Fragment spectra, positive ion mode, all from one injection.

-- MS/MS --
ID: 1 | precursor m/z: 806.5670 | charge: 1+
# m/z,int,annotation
184.0151,999,C7H7NO3P+
748.7059,74,
788.8024,242,
789.6457,65,
-> Tentatively the lipid PC 38:6 (C46H80NO8P, [M+H]+). A better scan would help confirm this. Estimated probability 0.67. It comes off at 17.9 min.

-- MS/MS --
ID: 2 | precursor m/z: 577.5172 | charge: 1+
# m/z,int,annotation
93.0695,41,C7H9+
95.0850,358,C7H11+
97.1007,168,C7H13+
107.0851,45,C8H11+
109.1008,256,C8H13+
111.1164,89,C8H15+
121.1009,158,C9H13+
123.1165,145,C9H15+
125.1324,20,C9H17+
135.1166,164,C10H15+
137.1323,69,C10H17+
149.1322,86,C11H17+
151.1477,46,C11H19+
153.1272,21,C10H17O+
163.1478,32,C12H19+
165.1636,28,C12H21+
177.1633,14,C13H21+
179.1790,15,C13H23+
221.2259,20,C16H29+
237.2210,27,C16H29O+
239.2366,97,C16H31O+
247.2413,54,C18H31+
265.2519,150,C18H33O+
311.0902,30,
313.1066,248,
507.3044,15,
521.4009,23,
531.3836,34,
549.3932,165,
559.3762,27,
577.5181,999,C37H69O4+ (precursor)
-> Ion C37H69O4+, likely [M+H-H2O]+ of C37H70O5; structure open. Estimated probability 0.93. It comes off at 17.9 min.

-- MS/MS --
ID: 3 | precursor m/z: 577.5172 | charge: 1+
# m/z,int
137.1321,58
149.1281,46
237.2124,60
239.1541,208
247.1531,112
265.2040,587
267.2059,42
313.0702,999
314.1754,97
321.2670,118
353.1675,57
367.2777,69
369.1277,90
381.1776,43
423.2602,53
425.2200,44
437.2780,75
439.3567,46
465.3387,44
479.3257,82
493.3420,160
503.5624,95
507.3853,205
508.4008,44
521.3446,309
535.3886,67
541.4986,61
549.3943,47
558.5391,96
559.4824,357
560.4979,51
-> Best ion formula, uncertain: C37H69O4+. A better scan would help confirm this. Much of the strong signal is not assigned to this ion. It comes off at 17.9 min.

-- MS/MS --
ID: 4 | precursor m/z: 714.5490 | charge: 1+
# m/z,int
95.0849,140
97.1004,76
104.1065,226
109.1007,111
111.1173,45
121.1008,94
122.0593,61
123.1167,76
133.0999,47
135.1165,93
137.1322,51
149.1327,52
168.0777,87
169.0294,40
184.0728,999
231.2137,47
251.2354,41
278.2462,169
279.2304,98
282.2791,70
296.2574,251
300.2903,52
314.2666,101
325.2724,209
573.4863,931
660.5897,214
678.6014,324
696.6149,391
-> By mass alone: 137.1322 C10H17+, 135.1165 C10H15+, 123.1167 C9H15+, 121.1008 C9H13+, 109.1007 C8H13+, 104.1065 C5H14NO+, 97.1004 C7H13+, 95.0849 C7H11+. It comes off at 18.0 min.

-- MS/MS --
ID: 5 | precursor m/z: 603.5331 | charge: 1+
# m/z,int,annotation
93.0694,56,C7H9+
95.0850,425,C7H11+
97.1006,245,C7H13+
107.0850,76,C8H11+
109.1007,310,C8H13+
111.0801,24,C7H11O+
111.1164,114,C8H15+
113.0957,25,C7H13O+
121.1008,250,C9H13+
123.1164,142,C9H15+
125.1322,29,C9H17+
135.1165,272,C10H15+
137.1323,59,C10H17+
147.0107,46,
149.1320,161,C11H17+
151.1477,64,C11H19+
163.1477,69,C12H19+
165.0210,173,
165.1633,67,C12H21+
177.1631,34,C13H21+
183.0321,52,
247.2415,133,C18H31+
265.2517,396,C18H33O+
375.2554,545,
393.2652,27,
603.5334,999,C39H71O4+ (precursor)
-> Best ion formula, uncertain: C39H71O4+. Estimated probability 0.52. It comes off at 18.0 min.

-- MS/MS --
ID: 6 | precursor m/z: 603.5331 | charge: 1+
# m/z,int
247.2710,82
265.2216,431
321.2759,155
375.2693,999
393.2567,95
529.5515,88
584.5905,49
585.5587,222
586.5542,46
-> Best ion formula, uncertain: C39H71O4+. A better scan would help confirm this. Much of the strong signal is not assigned to this ion. It comes off at 18.0 min.

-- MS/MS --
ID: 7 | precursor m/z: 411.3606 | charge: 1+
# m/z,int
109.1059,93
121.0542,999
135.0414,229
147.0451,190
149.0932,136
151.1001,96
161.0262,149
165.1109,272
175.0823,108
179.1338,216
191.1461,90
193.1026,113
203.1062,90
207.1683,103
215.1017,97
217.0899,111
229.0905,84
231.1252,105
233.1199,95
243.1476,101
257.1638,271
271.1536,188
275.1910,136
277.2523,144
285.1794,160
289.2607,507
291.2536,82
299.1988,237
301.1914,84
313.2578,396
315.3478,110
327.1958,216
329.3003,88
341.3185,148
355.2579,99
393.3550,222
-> Ion formula C29H47O+; adduct and structure open. A better scan would help confirm this. Much of the strong signal is not assigned to this ion. It comes off at 18.1 min.

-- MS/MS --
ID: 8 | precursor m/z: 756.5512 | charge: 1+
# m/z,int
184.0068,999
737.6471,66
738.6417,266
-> Best ion formula, uncertain: C42H79NO8P+. A better scan would help confirm this. Estimated probability 0.82. It comes off at 18.1 min.

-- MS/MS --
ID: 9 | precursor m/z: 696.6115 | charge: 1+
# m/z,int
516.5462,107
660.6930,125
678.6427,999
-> Likely inorganic or metal-containing ion. Estimated probability 0.80. It comes off at 18.1 min.

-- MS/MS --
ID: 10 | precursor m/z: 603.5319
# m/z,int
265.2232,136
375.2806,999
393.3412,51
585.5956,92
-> Best ion formula, uncertain: C39H71O4+. Much of the strong signal is not assigned to this ion. It comes off at 18.2 min.

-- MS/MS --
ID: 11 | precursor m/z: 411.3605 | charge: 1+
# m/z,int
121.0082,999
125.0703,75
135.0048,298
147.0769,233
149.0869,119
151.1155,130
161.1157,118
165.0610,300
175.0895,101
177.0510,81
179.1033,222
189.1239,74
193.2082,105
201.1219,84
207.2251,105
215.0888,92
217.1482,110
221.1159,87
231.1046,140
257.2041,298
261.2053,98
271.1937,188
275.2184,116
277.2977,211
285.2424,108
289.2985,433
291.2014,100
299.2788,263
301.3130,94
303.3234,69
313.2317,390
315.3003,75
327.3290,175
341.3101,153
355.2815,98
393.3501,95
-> Ion formula C29H47O+; adduct and structure open. A better scan would help confirm this. Much of the strong signal is not assigned to this ion. It comes off at 18.2 min.

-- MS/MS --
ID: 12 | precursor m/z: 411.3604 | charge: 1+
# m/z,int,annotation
95.0849,37,C7H11+
97.0642,43,C6H9O+
97.1006,41,C7H13+
100.1115,27,
109.0643,48,C7H9O+
109.1007,40,C8H13+
111.1163,46,C8H15+
121.0643,410,C8H9O+
123.1163,31,C9H15+
132.1379,175,
135.0800,24,C9H11O+
137.1321,21,C10H17+
147.0800,37,C10H11O+
161.0955,37,C11H13O+
175.1111,23,C12H15O+
275.2725,28,C20H35+
299.2357,23,C21H31O+
313.2522,23,C22H33O+ (C7H14 lost)
393.3486,38,
411.3607,999,C29H47O+ (precursor)
-> Ion C29H47O+, likely [M+H]+ of C29H46O; structure open. Estimated probability 0.85. It comes off at 18.4 min.
Structure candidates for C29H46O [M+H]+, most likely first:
CCC(CCC(C)C1CCC2C3CC=C4CC(=O)C=CC4(C)C3CCC12C)C(C)C 48%
5DFB5B8A-B23B-476A-A16D-E3081D5A7195, CCC(CCC(C)C1CCC2C3CCC4=CC=CC(=O)C4(C)C3CCC12C)C(C)C 5%
other 47%

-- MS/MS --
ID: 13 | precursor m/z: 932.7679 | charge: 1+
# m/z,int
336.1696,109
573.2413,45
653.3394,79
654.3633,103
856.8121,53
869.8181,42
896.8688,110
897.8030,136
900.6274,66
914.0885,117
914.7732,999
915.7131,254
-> Best ion formula, uncertain: C60H102NO6+. Much of the strong signal is not assigned to this ion. It comes off at 18.5 min.

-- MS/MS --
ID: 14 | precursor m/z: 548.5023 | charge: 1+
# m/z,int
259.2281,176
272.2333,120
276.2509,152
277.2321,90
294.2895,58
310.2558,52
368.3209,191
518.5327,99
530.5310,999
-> Ion formula C35H66NO3+; adduct and structure open. A better scan would help confirm this. Much of the strong signal is not assigned to this ion. It comes off at 18.5 min.

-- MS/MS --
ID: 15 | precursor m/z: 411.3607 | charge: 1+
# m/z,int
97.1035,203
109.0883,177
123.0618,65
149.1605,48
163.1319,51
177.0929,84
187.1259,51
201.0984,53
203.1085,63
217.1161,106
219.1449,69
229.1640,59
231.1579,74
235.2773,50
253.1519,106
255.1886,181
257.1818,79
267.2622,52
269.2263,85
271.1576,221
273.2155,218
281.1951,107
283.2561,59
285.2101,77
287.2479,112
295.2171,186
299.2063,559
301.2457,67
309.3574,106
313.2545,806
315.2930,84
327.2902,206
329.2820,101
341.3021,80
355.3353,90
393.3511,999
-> Ion C29H47O+, likely [M+H]+ of C29H46O; structure open. Much of the strong signal is not assigned to this ion. It comes off at 18.6 min.

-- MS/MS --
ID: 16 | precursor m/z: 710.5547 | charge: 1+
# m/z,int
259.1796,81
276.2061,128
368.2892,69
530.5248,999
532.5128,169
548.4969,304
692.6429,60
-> Best ion formula, uncertain: C41H76NO8+. A better scan would help confirm this. It comes off at 18.6 min.

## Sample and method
Source given for the study: soil microbial community
Instrument: LTQ Orbitrap Velos Pro
Preparation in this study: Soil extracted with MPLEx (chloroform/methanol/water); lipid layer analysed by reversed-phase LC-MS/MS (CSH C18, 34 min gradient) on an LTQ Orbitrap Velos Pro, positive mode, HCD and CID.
Material: arid grassland soil
Method: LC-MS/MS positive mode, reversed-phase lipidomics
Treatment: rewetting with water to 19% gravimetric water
Time: 20 min after wet-up
Data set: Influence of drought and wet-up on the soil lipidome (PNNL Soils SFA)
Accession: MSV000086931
